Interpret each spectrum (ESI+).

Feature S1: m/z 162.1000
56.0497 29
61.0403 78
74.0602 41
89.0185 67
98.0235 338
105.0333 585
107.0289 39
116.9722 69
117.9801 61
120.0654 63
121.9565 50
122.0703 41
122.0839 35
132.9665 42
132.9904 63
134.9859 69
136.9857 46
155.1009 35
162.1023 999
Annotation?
Small ions: 120.0654 C4H10NO3+. No formula scored well. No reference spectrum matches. Observed at 7.8 min.

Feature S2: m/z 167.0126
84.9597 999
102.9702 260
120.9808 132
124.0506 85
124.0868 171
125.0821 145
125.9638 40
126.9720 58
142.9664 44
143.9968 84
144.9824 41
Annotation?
Reads as inorganic or metal-containing ion. Observed at 7.8 min.

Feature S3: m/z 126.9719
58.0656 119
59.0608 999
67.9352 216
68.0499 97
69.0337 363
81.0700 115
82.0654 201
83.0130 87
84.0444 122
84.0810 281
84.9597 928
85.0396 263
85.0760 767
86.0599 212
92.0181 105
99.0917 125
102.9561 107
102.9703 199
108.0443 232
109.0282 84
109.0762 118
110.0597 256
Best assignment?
No formula scored well. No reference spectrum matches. Observed at 7.8 min.

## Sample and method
Acquired on: Q Exactive
Study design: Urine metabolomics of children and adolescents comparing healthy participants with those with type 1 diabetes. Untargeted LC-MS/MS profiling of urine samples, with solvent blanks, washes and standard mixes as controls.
This injection: method: C18 RP-UHPLC positive mode, Q Exactive; run type: blank
Data set: SEED Grants - - Urine
